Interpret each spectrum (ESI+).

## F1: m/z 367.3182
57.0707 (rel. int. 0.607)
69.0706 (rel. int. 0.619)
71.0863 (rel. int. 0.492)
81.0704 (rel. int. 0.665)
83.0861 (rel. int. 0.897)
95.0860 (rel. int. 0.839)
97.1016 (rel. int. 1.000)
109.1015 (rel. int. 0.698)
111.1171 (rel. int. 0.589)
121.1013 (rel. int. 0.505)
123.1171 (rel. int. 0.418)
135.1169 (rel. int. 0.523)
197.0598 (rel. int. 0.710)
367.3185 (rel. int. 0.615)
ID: Fragments with one fitting formula: 135.1169 C10H15+, 121.1013 C9H13+, 111.1171 C8H15+, 109.1015 C8H13+, 97.1016 C7H13+, 95.0860 C7H11+, 83.0861 C6H11+, 81.0704 C6H9+, 71.0863 C5H11+, 69.0706 C5H9+. Formula: undetermined. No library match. Retention 6.9 min.

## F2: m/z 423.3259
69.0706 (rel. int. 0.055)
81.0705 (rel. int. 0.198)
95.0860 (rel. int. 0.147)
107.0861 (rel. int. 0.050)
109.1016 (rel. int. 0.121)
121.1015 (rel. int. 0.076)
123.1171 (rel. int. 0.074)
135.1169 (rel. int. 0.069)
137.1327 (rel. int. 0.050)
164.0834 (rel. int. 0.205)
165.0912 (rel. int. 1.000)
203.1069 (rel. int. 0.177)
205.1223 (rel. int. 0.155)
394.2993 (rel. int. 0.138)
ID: Best ion formula, uncertain: C29H43O2+. Class: Prenol lipids. Retention 6.9 min.
Peaks:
  205.1223 = C13H17O2+
  203.1069 = C13H15O2+
  165.0912 = C10H13O2+
  164.0834 = C10H12O2+•
  137.1327 = C10H17+
  135.1169 = C10H15+
  121.1015 = C9H13+
  109.1016 = C8H13+
  107.0861 = C8H11+
  95.0860 = C7H11+
  81.0705 = C6H9+
  69.0706 = C5H9+
Ranked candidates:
  0.07 Vatiquinone, CC(C)=CCCC(C)=CCCC(C)=CCCC(C)(O)CCC1=C(C)C(=O)C(C)=C(C)C1=O as [M+H-H2O]+
  0.06 CC(C=CC1C(C)CCCC1(C)C)=CC=CC1(C)CCc2c(C)c(O)c(C)c(C)c2O1 as [M+H]+
  0.04 CC(C)=CCCC(C)=CCCC(C)=CC=CC1(C)CCc2c(C)c(O)c(C)c(C)c2O1 as [M+H]+ (in silico)
  0.83 other

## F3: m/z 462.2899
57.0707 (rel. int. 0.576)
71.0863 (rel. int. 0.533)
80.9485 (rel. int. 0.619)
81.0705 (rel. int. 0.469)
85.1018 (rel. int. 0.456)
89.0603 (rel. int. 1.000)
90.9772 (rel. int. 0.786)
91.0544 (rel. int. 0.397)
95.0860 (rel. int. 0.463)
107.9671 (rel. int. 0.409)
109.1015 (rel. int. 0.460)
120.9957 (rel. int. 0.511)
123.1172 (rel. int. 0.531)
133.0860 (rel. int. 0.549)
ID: Fragments with one fitting formula: 133.0860 C6H13O3+, 109.1015 C8H13+, 95.0860 C7H11+, 91.0544 C7H7+, 89.0603 C4H9O2+, 85.1018 C6H13+, 81.0705 C6H9+. Formula: undetermined. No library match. Retention 7.0 min.

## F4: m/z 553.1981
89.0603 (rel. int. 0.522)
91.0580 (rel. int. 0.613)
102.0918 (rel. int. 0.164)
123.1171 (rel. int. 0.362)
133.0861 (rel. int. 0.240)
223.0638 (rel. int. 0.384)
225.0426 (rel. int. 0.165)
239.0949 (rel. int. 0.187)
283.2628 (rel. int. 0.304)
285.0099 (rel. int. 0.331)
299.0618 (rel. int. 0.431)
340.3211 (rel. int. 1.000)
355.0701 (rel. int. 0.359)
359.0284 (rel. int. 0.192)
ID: Fragments with one fitting formula: 133.0861 C6H13O3+, 102.0918 C5H12NO+, 89.0603 C4H9O2+. Formula: undetermined. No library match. Retention 7.0 min.

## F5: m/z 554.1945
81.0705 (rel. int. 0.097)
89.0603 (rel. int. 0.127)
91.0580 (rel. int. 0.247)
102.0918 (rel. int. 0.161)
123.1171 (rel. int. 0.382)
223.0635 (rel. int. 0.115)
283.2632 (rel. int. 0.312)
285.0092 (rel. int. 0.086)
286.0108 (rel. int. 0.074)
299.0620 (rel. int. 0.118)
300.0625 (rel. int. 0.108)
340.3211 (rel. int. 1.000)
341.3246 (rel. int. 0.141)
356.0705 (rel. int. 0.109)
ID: Fragments with one fitting formula: 102.0918 C5H12NO+, 89.0603 C4H9O2+, 81.0705 C6H9+. Formula: undetermined. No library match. Retention 7.0 min.

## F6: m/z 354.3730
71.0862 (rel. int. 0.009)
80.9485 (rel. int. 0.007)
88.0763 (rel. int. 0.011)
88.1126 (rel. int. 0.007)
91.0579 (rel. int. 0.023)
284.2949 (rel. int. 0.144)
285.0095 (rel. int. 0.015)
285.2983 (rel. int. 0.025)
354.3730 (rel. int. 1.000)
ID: [M+H]+ of C23H47NO; probably amylamine-C18:0, CCCCCCCCCCCCCCCCCC(=O)NCCCCC or a near isomer. Retention 7.1 min.
Peaks:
  354.3730 = C23H48NO+ precursor
  284.2949 = C18H38NO+ (C5H10 lost)
  88.1126 = C5H14N+
  88.0763 = C4H10NO+
  71.0862 = C5H11+
Ranked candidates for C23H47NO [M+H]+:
  0.11 CCCCCCCCCCCCCCCCCC(=O)NCC(C)CC (in silico)
  0.03 amylamine-C18:0, CCCCCCCCCCCCCCCCCC(=O)NCCCCC
  0.86 other

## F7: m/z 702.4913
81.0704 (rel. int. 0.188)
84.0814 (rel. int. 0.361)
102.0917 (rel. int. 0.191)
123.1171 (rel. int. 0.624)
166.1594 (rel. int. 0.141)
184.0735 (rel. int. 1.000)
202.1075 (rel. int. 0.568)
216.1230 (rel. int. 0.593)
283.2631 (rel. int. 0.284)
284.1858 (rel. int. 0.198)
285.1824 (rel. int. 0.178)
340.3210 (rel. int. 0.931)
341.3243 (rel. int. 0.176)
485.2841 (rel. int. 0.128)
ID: Fragments with one fitting formula: 166.1594 C11H20N+, 102.0917 C5H12NO+, 84.0814 C5H10N+, 81.0704 C6H9+. Candidate ion formulas, none certain: C34H73NO11P+, score 0.34. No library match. Retention 7.2 min.

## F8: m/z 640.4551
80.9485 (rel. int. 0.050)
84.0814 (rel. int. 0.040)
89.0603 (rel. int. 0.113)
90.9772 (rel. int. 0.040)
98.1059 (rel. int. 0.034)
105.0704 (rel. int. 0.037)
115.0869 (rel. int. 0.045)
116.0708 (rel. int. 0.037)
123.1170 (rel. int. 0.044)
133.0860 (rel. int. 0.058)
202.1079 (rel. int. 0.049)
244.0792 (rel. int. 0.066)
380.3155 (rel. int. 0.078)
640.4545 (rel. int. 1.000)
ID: Fragments with one fitting formula: 133.0860 C6H13O3+, 116.0708 C5H10NO2+, 115.0869 C5H11N2O+, 105.0704 C8H9+, 89.0603 C4H9O2+, 84.0814 C5H10N+. Formula: undetermined. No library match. Retention 7.3 min.

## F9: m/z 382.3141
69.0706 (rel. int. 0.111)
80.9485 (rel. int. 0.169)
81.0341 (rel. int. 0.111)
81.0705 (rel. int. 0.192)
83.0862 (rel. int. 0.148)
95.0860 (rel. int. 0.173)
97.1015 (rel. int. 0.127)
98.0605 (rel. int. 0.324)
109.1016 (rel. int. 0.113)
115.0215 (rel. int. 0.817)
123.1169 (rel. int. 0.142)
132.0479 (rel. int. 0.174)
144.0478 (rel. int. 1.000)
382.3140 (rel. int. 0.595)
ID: Fragments with one fitting formula: 109.1016 C8H13+, 98.0605 C5H8NO+, 97.1015 C7H13+, 95.0860 C7H11+, 83.0862 C6H11+, 81.0705 C6H9+, 81.0341 C5H5O+, 69.0706 C5H9+. Candidate ion formulas, none certain: C23H44NOS+, score 0.31. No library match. Retention 7.3 min.

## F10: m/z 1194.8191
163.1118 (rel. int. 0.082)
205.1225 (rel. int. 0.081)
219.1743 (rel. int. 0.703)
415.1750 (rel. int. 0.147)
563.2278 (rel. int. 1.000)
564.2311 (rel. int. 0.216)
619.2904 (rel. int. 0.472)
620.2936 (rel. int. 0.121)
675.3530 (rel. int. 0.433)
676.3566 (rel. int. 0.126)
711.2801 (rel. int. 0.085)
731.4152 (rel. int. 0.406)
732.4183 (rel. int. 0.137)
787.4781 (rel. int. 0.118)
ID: Best ion formula, uncertain: C73H112NO12+. Retention 7.3 min.

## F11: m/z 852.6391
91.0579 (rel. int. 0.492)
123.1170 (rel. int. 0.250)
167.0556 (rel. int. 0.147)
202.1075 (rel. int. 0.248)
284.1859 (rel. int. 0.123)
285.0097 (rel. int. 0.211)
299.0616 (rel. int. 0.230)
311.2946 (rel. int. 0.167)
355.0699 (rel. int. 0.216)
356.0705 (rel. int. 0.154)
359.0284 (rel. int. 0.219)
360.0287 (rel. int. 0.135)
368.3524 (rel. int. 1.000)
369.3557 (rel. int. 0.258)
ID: Formula: undetermined. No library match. Retention 7.3 min.

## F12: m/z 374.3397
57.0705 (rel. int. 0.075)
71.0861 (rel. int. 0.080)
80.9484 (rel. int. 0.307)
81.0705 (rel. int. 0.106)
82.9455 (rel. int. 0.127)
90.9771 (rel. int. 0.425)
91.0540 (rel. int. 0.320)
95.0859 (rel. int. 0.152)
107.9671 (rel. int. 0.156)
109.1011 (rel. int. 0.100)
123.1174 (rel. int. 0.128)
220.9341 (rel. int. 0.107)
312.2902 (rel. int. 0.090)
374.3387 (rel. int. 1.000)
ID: Fragments with one fitting formula: 109.1011 C8H13+, 95.0859 C7H11+, 91.0540 C7H7+, 81.0705 C6H9+, 71.0861 C5H11+, 57.0705 C4H9+. Formula: undetermined. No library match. Retention 7.3 min.

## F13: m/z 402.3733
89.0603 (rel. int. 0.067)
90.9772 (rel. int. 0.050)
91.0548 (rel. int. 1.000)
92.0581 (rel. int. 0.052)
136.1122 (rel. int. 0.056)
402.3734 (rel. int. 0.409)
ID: Candidate ion formulas, none certain: C27H48NO+, score 0.81. Top candidate: [M+H]+ of C27H47NO. Under C27H48NO+: assigned ions: 136.1122 C9H14N+, 91.0548 C7H7+. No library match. Retention 7.4 min.

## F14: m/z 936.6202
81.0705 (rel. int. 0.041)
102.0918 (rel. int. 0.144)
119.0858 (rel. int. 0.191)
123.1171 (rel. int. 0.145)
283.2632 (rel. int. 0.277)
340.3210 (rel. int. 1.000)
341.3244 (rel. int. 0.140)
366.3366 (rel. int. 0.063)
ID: Fragments with one fitting formula: 119.0858 C9H11+, 102.0918 C5H12NO+. Formula: undetermined. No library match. Retention 7.4 min.

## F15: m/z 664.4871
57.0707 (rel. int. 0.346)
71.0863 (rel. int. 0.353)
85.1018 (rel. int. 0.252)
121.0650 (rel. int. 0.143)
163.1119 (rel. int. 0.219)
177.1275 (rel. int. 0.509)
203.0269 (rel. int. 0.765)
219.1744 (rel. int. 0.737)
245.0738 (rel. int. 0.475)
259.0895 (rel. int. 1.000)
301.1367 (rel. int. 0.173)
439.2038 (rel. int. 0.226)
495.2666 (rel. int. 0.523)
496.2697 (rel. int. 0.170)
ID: Fragments with one fitting formula: 163.1119 C11H15O+, 121.0650 C8H9O+, 85.1018 C6H13+, 71.0863 C5H11+. Formula: undetermined. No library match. Retention 7.6 min.

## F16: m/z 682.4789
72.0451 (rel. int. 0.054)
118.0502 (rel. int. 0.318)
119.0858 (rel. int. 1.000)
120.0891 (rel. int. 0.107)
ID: Fragments with one fitting formula: 119.0858 C9H11+, 118.0502 C4H8NO3+, 72.0451 C3H6NO+. Candidate ion formulas, none certain: C38H69NO7P+, score 0.33. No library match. Retention 7.6 min.

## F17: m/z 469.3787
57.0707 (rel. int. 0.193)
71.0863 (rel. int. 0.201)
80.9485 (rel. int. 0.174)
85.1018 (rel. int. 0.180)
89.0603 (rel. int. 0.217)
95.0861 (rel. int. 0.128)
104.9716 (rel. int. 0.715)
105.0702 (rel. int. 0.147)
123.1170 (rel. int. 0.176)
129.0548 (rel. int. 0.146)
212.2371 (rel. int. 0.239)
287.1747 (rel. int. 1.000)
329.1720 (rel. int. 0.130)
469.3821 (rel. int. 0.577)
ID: Ion C26H55NaO3P+, likely [M+Na]+ of C26H55O3P; structure open. A better scan would help confirm this. Retention 7.6 min.
Peaks:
  469.3821 = C26H55NaO3P+ precursor
  287.1747 = C13H29NaO3P+
  105.0702 = C8H9+
  104.9716 = H3NaO3P+
  95.0861 = C7H11+
  85.1018 = C6H13+
  71.0863 = C5H11+
  57.0707 = C4H9+
Ranked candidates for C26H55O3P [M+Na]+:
  0.24 ditridecyl hydrogen phosphite, CCCCCCCCCCCCCOP(O)OCCCCCCCCCCCCC
  0.08 bis(11-methyldodecyl) hydrogen phosphite, CC(C)CCCCCCCCCCOP(O)OCCCCCCCCCCC(C)C
  0.68 other

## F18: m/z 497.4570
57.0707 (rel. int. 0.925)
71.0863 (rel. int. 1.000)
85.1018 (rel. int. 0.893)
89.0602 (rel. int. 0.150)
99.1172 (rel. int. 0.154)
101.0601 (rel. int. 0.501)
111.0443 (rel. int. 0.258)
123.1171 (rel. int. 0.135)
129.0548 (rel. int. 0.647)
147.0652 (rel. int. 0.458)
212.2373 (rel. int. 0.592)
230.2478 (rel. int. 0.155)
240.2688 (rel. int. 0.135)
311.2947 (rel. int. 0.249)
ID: Fragments with one fitting formula: 129.0548 C6H9O3+, 111.0443 C6H7O2+, 101.0601 C5H9O2+, 99.1172 C7H15+, 89.0602 C4H9O2+, 85.1018 C6H13+, 71.0863 C5H11+. Formula: undetermined. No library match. Retention 7.6 min.

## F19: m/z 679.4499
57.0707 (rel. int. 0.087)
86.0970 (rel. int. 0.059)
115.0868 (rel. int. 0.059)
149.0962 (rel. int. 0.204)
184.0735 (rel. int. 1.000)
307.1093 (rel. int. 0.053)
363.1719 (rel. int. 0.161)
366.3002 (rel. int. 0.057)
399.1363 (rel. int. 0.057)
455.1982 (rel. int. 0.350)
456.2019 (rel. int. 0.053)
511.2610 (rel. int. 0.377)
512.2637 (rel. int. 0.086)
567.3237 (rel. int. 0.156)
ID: Fragments with one fitting formula: 149.0962 C10H13O+, 115.0868 C5H11N2O+, 86.0970 C5H12N+. Formula: undetermined. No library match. Retention 7.6 min.

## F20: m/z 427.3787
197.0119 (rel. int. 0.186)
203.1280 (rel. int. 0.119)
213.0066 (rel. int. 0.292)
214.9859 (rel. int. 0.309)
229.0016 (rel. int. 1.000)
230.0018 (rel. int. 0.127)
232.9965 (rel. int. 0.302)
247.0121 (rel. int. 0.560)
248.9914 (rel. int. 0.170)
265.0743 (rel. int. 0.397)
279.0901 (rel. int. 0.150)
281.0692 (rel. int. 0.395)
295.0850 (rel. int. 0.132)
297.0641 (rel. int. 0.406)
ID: Best ion formula, uncertain: C26H51O4+. A better scan would help confirm this. Some main peaks are unassigned, so the spectrum may be mixed. Retention 7.7 min.

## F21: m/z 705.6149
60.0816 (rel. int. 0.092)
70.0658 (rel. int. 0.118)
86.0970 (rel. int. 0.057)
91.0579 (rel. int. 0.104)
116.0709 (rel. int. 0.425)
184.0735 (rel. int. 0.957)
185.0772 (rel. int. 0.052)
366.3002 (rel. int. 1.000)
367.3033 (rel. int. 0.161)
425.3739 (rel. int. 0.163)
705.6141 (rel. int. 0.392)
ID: Fragments with one fitting formula: 116.0709 C5H10NO2+, 86.0970 C5H12N+, 70.0658 C4H8N+. Formula: undetermined. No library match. Retention 7.8 min.

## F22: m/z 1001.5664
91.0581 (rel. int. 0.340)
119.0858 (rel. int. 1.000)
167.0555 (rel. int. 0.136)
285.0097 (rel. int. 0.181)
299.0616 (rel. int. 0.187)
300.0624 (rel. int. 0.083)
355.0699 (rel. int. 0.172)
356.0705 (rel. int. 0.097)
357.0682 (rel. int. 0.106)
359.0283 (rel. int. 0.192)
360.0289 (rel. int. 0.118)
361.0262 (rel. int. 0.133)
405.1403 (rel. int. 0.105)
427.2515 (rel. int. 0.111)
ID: Fragments with one fitting formula: 119.0858 C9H11+. Formula: undetermined. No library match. Retention 7.8 min.

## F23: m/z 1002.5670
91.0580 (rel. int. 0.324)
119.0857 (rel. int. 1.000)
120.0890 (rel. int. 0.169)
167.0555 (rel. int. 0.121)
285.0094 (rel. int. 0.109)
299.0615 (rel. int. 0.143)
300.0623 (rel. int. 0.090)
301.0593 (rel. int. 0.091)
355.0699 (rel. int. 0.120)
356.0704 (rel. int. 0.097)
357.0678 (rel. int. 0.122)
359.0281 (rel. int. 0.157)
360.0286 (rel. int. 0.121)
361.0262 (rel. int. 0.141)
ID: Fragments with one fitting formula: 119.0857 C9H11+. Formula: undetermined. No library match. Retention 7.8 min.

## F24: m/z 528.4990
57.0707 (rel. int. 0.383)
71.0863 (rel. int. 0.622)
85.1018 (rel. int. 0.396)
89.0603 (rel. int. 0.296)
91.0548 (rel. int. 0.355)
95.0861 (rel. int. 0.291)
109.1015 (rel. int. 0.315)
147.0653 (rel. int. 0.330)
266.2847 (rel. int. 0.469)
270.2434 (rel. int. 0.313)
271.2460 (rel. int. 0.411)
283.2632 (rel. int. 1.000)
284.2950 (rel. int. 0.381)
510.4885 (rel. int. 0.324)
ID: Best ion formula, uncertain: C32H66NO4+. Another ion of the same compound would help confirm this. Retention 7.8 min.
Peaks:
  510.4885 = C32H64NO3+ (H2O lost)
  284.2950 = C18H38NO+
  283.2632 = C18H35O2+
  270.2434 = C16H32NO2+
  266.2847 = C18H36N+
  147.0653 = C6H11O4+
  109.1015 = C8H13+
  95.0861 = C7H11+
  91.0548 = C7H7+
  85.1018 = C6H13+
  71.0863 = C5H11+
  57.0707 = C4H9+

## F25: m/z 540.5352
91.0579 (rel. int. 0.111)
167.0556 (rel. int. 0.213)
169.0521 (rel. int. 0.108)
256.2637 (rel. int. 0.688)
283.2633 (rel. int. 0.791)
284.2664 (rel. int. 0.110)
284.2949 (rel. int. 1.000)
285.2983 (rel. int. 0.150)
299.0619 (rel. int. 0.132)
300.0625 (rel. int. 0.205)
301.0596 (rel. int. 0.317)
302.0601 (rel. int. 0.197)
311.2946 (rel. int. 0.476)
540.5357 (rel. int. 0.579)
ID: Best ion formula, uncertain: C34H70NO3+. Retention 7.9 min.
Peaks:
  540.5357 = C34H70NO3+ precursor
  311.2946 = C20H39O2+
  284.2949 = C18H38NO+
  283.2633 = C18H35O2+
  256.2637 = C16H34NO+
Ranked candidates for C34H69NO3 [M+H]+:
  0.06 2-[dodecyl(2-hydroxyethyl)amino]ethyl octadecanoate, CCCCCCCCCCCCCCCCCC(=O)OCCN(CCO)CCCCCCCCCCCC
  0.03 N-[(2S,3S,5S)-3,5-dihydroxyoctadecan-2-yl]hexadecanamide, CCCCCCCCCCCCCCCC(=O)NC(C)C(O)CC(O)CCCCCCCCCCCCC
  0.91 other

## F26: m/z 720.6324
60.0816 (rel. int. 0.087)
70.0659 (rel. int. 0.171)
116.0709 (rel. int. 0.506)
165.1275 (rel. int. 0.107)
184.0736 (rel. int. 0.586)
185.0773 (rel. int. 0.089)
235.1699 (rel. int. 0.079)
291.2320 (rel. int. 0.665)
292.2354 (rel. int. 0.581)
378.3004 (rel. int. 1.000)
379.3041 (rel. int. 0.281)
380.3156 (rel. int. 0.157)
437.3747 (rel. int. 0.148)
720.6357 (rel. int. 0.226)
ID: Fragments with one fitting formula: 165.1275 C11H17O+, 116.0709 C5H10NO2+. Formula: undetermined. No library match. Retention 7.9 min.

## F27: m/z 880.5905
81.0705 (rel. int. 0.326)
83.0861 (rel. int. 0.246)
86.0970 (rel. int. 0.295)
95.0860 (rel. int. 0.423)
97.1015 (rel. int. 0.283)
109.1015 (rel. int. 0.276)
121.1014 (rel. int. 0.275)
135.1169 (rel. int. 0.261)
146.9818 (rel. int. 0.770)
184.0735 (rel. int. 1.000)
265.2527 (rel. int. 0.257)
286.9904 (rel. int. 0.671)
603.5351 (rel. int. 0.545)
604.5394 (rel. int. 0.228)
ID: Best ion formula, uncertain: C45H87NO13P+. Class: Glycerophospholipids. Retention 7.9 min.
Peaks:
  603.5351 = C39H71O4+
  265.2527 = C18H33O+
  184.0735 = C5H15NO4P+
  135.1169 = C10H15+
  121.1014 = C9H13+
  109.1015 = C8H13+
  97.1015 = C7H13+
  95.0860 = C7H11+
  83.0861 = C6H11+
  81.0705 = C6H9+

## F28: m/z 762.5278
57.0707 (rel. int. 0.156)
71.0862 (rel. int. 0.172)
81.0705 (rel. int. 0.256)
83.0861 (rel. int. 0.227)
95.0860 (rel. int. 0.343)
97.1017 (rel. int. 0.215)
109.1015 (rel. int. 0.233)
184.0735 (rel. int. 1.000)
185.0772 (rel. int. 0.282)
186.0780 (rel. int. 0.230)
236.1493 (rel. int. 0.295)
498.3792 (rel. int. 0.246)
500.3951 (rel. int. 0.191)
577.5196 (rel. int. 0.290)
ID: Ion C40H77NO10P+, likely [M+H]+ of C40H76NO10P; structure open. Class: Glycerophospholipids. A better scan would help confirm this. Retention 8.0 min.
Peaks:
  577.5196 = C37H69O4+
  500.3951 = C28H54NO6+
  498.3792 = C28H52NO6+
  236.1493 = C10H22NO5+
  184.0735 = C5H15NO4P+
  109.1015 = C8H13+
  97.1017 = C7H13+
  95.0860 = C7H11+
  83.0861 = C6H11+
  81.0705 = C6H9+
  71.0862 = C5H11+
  57.0707 = C4H9+

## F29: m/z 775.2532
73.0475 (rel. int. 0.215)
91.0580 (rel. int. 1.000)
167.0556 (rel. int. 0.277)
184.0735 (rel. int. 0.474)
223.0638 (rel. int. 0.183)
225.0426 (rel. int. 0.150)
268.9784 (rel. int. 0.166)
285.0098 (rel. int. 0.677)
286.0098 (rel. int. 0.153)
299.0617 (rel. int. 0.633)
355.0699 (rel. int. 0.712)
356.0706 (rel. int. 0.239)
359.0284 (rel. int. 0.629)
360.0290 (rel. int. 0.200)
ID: Likely siloxane background ion. Retention 8.0 min.

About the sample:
Species: Mus musculus
Instrument: Q Exactive Plus
Study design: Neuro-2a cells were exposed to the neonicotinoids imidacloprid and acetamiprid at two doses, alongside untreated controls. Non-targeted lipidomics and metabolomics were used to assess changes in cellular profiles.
Strain: Neuro-2a
Material: cells
Treatment: acetamiprid
Project: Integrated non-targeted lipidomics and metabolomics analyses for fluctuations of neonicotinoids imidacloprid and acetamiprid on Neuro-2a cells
